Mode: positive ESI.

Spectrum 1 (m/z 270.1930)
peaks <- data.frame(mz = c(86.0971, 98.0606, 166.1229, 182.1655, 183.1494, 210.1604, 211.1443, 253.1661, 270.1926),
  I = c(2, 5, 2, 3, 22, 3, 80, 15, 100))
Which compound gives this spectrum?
Tentatively cyclo(L-Leu-Arg), CC(C)CC1NC(=O)C(CCCNC(=N)N)NC1=O or a related isomer (C12H23N5O2, [M+H]+). Likely class: Carboxylic acids and derivatives. Estimated probability 0.51. Elutes at 2.2 min.
Peaks:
270.1926: precursor
253.1661: C12H21N4O2+ loss of NH3
211.1443: C11H19N2O2+ loss of CH5N3
210.1604: C11H20N3O+ loss of CH4N2O
183.1494: C10H19N2O+ loss of C2H5N3O
98.0606: C5H8NO+ loss of C7H16N4O
Ranked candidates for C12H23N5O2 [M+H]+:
0.36 cyclo(L-Leu-Arg), CC(C)CC1NC(=O)C(CCCNC(=N)N)NC1=O
0.08 CCC(C)C1NC(=O)C(CCCNC(=N)N)NC1=O (in silico)
0.56 not listed

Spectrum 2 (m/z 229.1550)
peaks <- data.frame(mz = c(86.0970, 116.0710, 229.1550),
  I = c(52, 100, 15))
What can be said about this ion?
Tentatively H-Ile-Pro-OH, CCC(C)C(N)C(=O)N1CCCC1C(=O)O or a related isomer (C11H20N2O3, [M+H]+). Likely class: Carboxylic acids and derivatives. Estimated probability 0.64. Elutes at 2.1 min.
Peaks:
229.1550: precursor
116.0710: C5H10NO2+ loss of C6H11NO
86.0970: C5H12N+ loss of C6H9NO3
Ranked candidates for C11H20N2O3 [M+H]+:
0.37 H-Ile-Pro-OH, CCC(C)C(N)C(=O)N1CCCC1C(=O)O
0.16 Leucylproline, CC(C)CC(N)C(=O)N1CCCC1C(=O)O
0.47 not listed

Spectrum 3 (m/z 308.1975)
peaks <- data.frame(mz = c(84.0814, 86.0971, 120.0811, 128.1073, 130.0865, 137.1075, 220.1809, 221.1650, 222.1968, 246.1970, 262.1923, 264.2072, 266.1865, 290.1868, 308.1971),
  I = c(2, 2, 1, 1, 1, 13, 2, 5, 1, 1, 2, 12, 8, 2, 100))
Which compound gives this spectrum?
Likely formula C16H25N3O3 ([M+H]+, ion C16H26N3O3+). Likely class: Carboxylic acids and derivatives. A better scan would help confirm this. Estimated probability 0.85. Elutes at 2.2 min.
Peaks:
308.1971: precursor
290.1868: C16H24N3O2+ loss of H2O
266.1865: C14H24N3O2+ loss of C2H2O
264.2072: C15H26N3O+ loss of CO2
262.1923: C15H24N3O+ loss of CH2O2
246.1970: C15H24N3+ loss of CH2O3
222.1968: C13H24N3+ loss of C3H2O3
221.1650: C13H21N2O+ loss of C3H5NO2
220.1809: C13H22N3+ loss of C3H4O3
137.1075: C8H13N2+ loss of C8H13NO3
128.1073: C7H14NO+ loss of C9H12N2O2
120.0811: C8H10N+ loss of C8H16N2O3
86.0971: C5H12N+
84.0814: C5H10N+
Ranked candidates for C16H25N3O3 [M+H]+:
0.13 CC(=O)NC(CCCCNCCCc1cccnc1)C(=O)O (in silico)
0.03 CC(=O)NC(CCCCN=c1cc(C)n(C)c(C)c1)C(=O)O (in silico)
0.84 not listed

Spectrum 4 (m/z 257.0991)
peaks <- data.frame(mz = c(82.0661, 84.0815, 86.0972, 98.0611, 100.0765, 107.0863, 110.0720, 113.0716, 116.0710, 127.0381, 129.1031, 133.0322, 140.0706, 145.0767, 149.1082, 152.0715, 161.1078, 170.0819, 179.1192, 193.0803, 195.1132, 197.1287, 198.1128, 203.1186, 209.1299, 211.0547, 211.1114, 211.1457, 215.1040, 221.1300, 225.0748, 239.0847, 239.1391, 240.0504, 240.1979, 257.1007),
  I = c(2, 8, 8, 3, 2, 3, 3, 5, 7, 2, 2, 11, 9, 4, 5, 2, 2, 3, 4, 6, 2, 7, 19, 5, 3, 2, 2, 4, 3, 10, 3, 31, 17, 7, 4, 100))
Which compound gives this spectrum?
Low-mass fragments fit 107.0863 C8H11+. Elutes at 2.1 min.

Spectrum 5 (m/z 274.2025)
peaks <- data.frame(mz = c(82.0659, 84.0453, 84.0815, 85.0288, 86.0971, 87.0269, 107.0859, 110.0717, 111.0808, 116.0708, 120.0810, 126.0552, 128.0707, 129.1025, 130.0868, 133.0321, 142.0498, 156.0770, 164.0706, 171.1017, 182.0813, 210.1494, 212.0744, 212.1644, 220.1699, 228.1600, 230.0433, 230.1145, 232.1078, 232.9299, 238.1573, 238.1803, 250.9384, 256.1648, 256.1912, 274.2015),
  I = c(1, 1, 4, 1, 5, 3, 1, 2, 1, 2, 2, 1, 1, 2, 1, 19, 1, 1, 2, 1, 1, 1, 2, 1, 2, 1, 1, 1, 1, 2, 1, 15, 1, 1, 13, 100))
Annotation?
Best ion formula, uncertain: C14H28NO4+. Estimated probability 0.69. Elutes at 2.2 min.
Peaks:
274.2015: precursor
256.1912: C14H26NO3+ loss of H2O
238.1803: C14H24NO2+ loss of 2 H2O
228.1600: C12H22NO3+ loss of C2H6O
220.1699: C14H22NO+ loss of 3 H2O
212.1644: C12H22NO2+ loss of C2H6O2
210.1494: C12H20NO2+ loss of C2H8O2
171.1017: C9H15O3+ loss of C5H13NO
142.0498: C6H8NO3+ loss of C8H20O
130.0868: C6H12NO2+ loss of C8H16O2
128.0707: C6H10NO2+ loss of C8H18O2
126.0552: C6H8NO2+ loss of C8H20O2
120.0810: C8H10N+ loss of C6H18O4
116.0708: C5H10NO2+ loss of C9H18O2
111.0808: C7H11O+ loss of C7H17NO3
107.0859: C8H11+ loss of C6H17NO4
86.0971: C5H12N+ loss of C9H16O4
85.0288: C4H5O2+ loss of C10H23NO2
84.0815: C5H10N+ loss of C9H18O4
84.0453: C4H6NO+ loss of C10H22O3
82.0659: C5H8N+ loss of C9H20O4

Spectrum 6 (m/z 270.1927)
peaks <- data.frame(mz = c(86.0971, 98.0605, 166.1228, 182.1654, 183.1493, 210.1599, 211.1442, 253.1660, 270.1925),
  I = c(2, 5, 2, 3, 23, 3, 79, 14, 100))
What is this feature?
Tentatively cyclo(L-Leu-Arg), CC(C)CC1NC(=O)C(CCCNC(=N)N)NC1=O or a related isomer (C12H23N5O2, [M+H]+). Likely class: Carboxylic acids and derivatives. Estimated probability 0.51. Elutes at 2.1 min.
Peaks:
270.1925: precursor
253.1660: C12H21N4O2+ loss of NH3
211.1442: C11H19N2O2+ loss of CH5N3
183.1493: C10H19N2O+ loss of C2H5N3O
98.0605: C5H8NO+ loss of C7H16N4O
Ranked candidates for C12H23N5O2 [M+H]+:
0.36 cyclo(L-Leu-Arg), CC(C)CC1NC(=O)C(CCCNC(=N)N)NC1=O
0.08 CCC(C)C1NC(=O)C(CCCNC(=N)N)NC1=O (in silico)
0.56 not listed

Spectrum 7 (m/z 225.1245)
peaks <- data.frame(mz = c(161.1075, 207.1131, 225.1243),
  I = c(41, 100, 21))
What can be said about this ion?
Likely formula C11H16N2O3 ([M+H]+, ion C11H17N2O3+). A better scan would help confirm this. Estimated probability 0.81. Elutes at 2.2 min.
Peaks:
225.1243: precursor
207.1131: C11H15N2O2+ loss of H2O
161.1075: C10H13N2+ loss of CH2O2 + H2O

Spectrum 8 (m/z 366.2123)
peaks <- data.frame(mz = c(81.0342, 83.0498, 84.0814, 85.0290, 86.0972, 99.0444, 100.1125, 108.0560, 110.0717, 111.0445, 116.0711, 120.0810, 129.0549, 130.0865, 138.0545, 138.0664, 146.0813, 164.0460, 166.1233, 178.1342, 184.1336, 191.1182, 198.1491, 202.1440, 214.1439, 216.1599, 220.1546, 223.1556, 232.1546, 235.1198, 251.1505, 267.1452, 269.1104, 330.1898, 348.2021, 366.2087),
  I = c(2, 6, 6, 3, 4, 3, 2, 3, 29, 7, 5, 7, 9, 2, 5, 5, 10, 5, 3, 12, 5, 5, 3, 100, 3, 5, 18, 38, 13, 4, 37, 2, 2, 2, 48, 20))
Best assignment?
Losses from the precursor: H2O to 348.2021, C6H10O4 to 220.1546. Low-mass fragments fit 146.0813 C6H12NO3+, 138.0664 C6H8N3O+, 129.0549 C6H9O3+, 120.0810 C8H10N+, 116.0711 C5H10NO2+, 111.0445 C6H7O2+, 84.0814 C5H10N+, 83.0498 C5H7O+. Elutes at 2.1 min.

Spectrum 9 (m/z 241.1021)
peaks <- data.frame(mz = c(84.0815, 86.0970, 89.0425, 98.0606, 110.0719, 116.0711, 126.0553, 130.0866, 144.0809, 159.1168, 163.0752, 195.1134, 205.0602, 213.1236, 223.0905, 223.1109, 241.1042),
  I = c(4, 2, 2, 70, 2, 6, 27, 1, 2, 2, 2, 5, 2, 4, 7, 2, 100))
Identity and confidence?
Low-mass fragments fit 126.0553 C6H8NO2+, 116.0711 C5H10NO2+, 98.0606 C5H8NO+, 84.0815 C5H10N+. Elutes at 2.1 min.

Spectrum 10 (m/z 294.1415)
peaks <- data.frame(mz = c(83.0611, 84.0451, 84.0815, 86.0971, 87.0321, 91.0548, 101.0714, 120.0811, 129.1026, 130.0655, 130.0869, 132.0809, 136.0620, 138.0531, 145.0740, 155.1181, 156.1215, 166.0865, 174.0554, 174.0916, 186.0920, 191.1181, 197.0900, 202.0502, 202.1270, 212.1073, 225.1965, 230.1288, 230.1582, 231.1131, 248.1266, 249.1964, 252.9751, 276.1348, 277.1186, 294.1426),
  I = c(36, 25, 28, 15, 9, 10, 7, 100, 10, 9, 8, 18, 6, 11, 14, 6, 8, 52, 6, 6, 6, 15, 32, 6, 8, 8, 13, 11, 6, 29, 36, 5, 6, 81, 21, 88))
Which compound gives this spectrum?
Best ion formula, uncertain: C12H21N3NaO4+. A better scan would help confirm this. Estimated probability 0.74. Elutes at 2.0 min.
Peaks:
294.1426: precursor
197.0900: C7H14N2NaO3+ loss of C5H7NO
191.1181: C11H15N2O+ loss of CH6NNaO3
174.0916: C11H12NO+ loss of CH9N2NaO3
174.0554: C10H8NO2+ loss of C2H13N2NaO2
166.0865: C9H12NO2+ loss of C3H9N2NaO2
155.1181: C8H15N2O+ loss of C4H6NNaO3
145.0740: C7H10N2Na+ loss of C5H11NO4
138.0531: C5H9NNaO2+ loss of C7H12N2O2
132.0809: C9H10N+ loss of C3H11N2NaO4
130.0869: C6H12NO2+ loss of C6H9N2NaO2
130.0655: C9H8N+ loss of C3H13N2NaO4
129.1026: C6H13N2O+ loss of C6H8NNaO3
120.0811: C8H10N+ loss of C4H11N2NaO4
101.0714: C4H9N2O+ loss of C8H12NNaO3
91.0548: C7H7+
86.0971: C5H12N+
84.0815: C5H10N+
84.0451: C4H6NO+
83.0611: C4H7N2+
Ranked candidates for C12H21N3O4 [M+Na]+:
0.09 Val-Gly-Pro, CC(C)C(N)C(=O)NCC(=O)N1CCCC1C(=O)O
0.03 Gly-Val-Pro, CC(C)C(NC(=O)CN)C(=O)N1CCCC1C(=O)O
0.88 not listed

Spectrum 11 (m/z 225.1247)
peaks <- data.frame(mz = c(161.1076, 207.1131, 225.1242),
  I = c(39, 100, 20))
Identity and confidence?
Best ion formula, uncertain: C11H17N2O3+. A better scan would help confirm this. Estimated probability 0.80. Elutes at 2.2 min.
Peaks:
225.1242: precursor
207.1131: C11H15N2O2+ loss of H2O
161.1076: C10H13N2+ loss of CH2O2 + H2O

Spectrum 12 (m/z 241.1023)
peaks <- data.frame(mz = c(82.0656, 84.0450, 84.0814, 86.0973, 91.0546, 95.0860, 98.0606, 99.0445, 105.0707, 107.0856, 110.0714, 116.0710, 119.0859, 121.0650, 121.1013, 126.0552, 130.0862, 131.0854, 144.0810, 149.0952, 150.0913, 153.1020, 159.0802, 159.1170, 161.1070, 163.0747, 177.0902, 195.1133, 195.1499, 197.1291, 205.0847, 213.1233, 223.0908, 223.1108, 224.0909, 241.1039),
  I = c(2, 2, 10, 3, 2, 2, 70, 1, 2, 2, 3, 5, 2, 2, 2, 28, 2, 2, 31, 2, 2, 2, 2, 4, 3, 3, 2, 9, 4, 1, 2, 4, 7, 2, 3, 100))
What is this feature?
Losses from the precursor: H2O to 223.0908. Low-mass fragments fit 126.0552 C6H8NO2+, 116.0710 C5H10NO2+, 98.0606 C5H8NO+, 84.0814 C5H10N+. Elutes at 2.0 min.

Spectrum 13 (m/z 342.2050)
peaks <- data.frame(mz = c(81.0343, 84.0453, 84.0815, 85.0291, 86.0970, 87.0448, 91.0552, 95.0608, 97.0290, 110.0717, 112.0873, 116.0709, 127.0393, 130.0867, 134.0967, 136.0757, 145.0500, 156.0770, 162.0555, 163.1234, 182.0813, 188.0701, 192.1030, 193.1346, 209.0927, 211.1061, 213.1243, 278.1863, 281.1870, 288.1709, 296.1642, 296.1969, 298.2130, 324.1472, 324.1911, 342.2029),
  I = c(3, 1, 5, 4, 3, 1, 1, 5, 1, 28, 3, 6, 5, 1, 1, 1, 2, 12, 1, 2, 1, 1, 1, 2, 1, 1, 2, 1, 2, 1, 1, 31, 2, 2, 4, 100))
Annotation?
Best ion formula, uncertain: C16H28N3O5+. Estimated probability 0.80. Elutes at 2.1 min.
Peaks:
342.2029: precursor
324.1911: C16H26N3O4+ loss of H2O
298.2130: C15H28N3O3+ loss of CO2
296.1969: C15H26N3O3+ loss of CH2O2
288.1709: C16H22N3O2+ loss of 3 H2O
281.1870: C15H25N2O3+ loss of CH3NO2
278.1863: C15H24N3O2+ loss of CH2O2 + H2O
213.1243: C10H17N2O3+ loss of C6H11NO2
193.1346: C11H17N2O+ loss of C5H11NO4
182.0813: C9H12NO3+ loss of C7H16N2O2
163.1234: C10H15N2+ loss of C6H13NO5
162.0555: C9H8NO2+ loss of C7H20N2O3
156.0770: C6H10N3O2+ loss of C10H18O3
145.0500: C6H9O4+ loss of C10H19N3O
134.0967: C9H12N+
130.0867: C6H12NO2+
127.0393: C6H7O3+
116.0709: C5H10NO2+
112.0873: C5H10N3+
110.0717: C5H8N3+
97.0290: C5H5O2+
95.0608: C5H7N2+
86.0970: C5H12N+
85.0291: C4H5O2+
84.0815: C5H10N+
81.0343: C5H5O+

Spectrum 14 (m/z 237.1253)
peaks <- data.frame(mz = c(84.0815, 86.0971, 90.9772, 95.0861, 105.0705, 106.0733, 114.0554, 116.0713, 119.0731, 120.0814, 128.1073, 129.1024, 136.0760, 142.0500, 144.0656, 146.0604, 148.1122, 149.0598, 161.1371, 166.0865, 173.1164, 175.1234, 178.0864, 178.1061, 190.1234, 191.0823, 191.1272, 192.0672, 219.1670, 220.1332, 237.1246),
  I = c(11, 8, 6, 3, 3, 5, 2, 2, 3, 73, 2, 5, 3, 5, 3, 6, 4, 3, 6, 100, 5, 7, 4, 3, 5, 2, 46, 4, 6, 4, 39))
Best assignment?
Low-mass fragments fit 120.0814 C8H10N+, 86.0971 C5H12N+, 84.0815 C5H10N+. Often a marker: 120.0814 (phenylalanine immonium); isomers are possible. Elutes at 2.1 min.

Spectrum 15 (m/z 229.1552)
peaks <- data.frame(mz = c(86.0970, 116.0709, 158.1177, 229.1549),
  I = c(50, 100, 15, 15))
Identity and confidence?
Tentatively H-Ile-Pro-OH, CCC(C)C(N)C(=O)N1CCCC1C(=O)O or a related isomer (C11H20N2O3, [M+H]+). Likely class: Carboxylic acids and derivatives. Estimated probability 0.53. Elutes at 2.2 min.
Peaks:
229.1549: precursor
158.1177: C8H16NO2+ loss of C3H5NO
116.0709: C5H10NO2+ loss of C6H11NO
86.0970: C5H12N+ loss of C6H9NO3
Ranked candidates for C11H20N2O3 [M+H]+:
0.37 H-Ile-Pro-OH, CCC(C)C(N)C(=O)N1CCCC1C(=O)O
0.19 Leucylproline, CC(C)CC(N)C(=O)N1CCCC1C(=O)O
0.44 not listed

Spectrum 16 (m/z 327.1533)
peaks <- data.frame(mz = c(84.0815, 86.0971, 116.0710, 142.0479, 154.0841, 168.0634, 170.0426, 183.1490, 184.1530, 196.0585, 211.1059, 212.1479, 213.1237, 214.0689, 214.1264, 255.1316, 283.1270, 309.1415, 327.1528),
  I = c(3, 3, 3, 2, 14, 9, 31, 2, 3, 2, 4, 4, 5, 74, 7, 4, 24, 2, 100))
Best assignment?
Likely formula C13H24N2O6 ([M+Na]+, ion C13H24N2NaO6+). Estimated probability 0.73. Elutes at 2.2 min.
Peaks:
327.1528: precursor
283.1270: C11H20N2NaO5+ loss of C2H4O
255.1316: C10H20N2NaO4+ loss of C3H4O2
214.0689: C7H13NNaO5+ loss of C6H11NO
213.1237: C10H17N2O3+ loss of C3H7NaO3
211.1059: C8H16N2NaO3+ loss of C5H8O3
170.0426: C5H9NNaO4+ loss of C8H15NO2
168.0634: C6H11NNaO3+ loss of C7H13NO3
154.0841: C6H13NNaO2+ loss of C7H11NO4

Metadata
Species: Mus musculus
Mass spectrometer: Q Exactive
Preparation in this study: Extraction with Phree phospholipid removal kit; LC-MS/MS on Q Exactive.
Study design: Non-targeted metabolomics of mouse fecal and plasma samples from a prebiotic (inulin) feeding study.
Material: feces
Extract: Phree phospholipid removal kit
Treatment: inulin prebiotic
Data set: Plasma and Fecal Samples
Accession: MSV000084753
